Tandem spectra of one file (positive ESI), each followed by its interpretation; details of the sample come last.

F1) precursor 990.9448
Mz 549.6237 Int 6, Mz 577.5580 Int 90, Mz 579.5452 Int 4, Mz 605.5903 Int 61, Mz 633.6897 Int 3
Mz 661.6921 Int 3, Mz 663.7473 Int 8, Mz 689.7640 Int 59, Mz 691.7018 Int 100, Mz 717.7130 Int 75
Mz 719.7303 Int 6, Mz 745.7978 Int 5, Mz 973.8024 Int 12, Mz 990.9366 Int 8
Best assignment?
Ion formula C63H124NO6+; adduct and structure open. Class: Glycerolipids. A better scan would help confirm this. Eluted at 30.6 min.
Assigned peaks: 990.9366 = precursor | 719.7303 = C48H95O3+ | 717.7130 = C48H93O3+ | 605.5903 = C40H77O3+ | 577.5580 = C38H73O3+

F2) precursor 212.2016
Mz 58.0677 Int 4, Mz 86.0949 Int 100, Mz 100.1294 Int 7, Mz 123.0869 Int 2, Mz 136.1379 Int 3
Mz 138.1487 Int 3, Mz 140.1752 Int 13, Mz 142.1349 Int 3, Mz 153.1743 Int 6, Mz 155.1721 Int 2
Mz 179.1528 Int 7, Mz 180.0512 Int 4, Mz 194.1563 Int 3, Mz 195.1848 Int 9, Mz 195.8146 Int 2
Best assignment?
Ion formula C13H26NO+; adduct and structure open. A better scan would help confirm this. Some main peaks are unassigned, so the spectrum may be mixed. Eluted at 30.8 min.

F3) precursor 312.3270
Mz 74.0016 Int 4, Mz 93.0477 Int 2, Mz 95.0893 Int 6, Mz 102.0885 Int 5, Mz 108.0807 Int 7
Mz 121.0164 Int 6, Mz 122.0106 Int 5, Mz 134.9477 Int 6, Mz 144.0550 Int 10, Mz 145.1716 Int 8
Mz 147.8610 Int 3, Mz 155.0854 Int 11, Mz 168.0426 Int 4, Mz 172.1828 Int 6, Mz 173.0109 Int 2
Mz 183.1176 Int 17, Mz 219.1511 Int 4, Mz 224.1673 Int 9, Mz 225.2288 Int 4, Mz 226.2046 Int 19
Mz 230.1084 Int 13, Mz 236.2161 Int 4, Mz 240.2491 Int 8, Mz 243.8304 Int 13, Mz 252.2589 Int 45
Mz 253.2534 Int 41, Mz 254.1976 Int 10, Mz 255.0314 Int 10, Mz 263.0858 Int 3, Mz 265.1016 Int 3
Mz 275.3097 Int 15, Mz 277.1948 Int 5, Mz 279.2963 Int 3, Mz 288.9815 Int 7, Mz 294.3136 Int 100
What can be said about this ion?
Best ion formula, uncertain: C20H42NO+. Eluted at 30.9 min.

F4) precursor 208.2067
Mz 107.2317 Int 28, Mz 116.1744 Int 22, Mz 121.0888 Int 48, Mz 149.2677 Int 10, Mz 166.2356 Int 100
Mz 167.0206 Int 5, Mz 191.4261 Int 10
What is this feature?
Best ion formula, uncertain: C14H26N+. A better scan would help confirm this. Some main peaks are unassigned, so the spectrum may be mixed. Eluted at 30.6 min.

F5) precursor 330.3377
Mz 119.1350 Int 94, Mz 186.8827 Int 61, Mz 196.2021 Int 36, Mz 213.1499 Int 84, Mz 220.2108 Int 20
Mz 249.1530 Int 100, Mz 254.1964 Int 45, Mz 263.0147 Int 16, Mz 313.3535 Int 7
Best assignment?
Best ion formula, uncertain: C20H44NO2+. Some main peaks are unassigned, so the spectrum may be mixed. Eluted at 30.6 min.

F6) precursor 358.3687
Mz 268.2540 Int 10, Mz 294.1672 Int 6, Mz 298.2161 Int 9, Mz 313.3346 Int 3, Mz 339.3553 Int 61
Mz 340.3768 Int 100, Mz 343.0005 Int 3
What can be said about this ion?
Best ion formula, uncertain: C22H48NO2+. A better scan would help confirm this. Some main peaks are unassigned, so the spectrum may be mixed. Eluted at 30.5 min.

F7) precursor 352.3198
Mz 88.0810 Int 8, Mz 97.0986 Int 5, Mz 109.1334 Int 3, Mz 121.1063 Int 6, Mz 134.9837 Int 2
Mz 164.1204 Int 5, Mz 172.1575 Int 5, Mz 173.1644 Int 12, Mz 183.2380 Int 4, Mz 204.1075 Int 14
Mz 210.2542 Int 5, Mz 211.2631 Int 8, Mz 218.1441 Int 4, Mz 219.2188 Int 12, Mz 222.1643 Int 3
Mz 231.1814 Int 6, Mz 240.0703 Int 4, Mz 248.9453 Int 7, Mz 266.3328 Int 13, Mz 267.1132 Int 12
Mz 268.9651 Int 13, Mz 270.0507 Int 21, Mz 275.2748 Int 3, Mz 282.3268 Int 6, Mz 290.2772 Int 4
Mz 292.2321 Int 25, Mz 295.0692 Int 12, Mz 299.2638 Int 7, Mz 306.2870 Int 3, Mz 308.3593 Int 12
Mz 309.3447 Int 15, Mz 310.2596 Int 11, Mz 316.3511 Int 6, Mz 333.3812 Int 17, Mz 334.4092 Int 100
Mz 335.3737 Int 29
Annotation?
Best ion formula, uncertain: C20H43NNaO2+. This ion alone may not settle the call. Some main peaks are unassigned, so the spectrum may be mixed. Eluted at 30.9 min.

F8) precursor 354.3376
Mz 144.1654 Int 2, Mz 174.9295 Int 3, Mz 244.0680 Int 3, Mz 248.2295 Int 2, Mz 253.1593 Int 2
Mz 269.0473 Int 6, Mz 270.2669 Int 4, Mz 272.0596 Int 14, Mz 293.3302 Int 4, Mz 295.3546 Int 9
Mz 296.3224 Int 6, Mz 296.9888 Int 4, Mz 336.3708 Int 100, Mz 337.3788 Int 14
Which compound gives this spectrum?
Best ion formula, uncertain: C22H44NO2+. Some main peaks are unassigned, so the spectrum may be mixed. Eluted at 30.8 min.

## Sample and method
Species: Homo sapiens
Instrument: LTQ Orbitrap Velos
Time: 48 h
Material: cells
Strain: HEK293T
Study: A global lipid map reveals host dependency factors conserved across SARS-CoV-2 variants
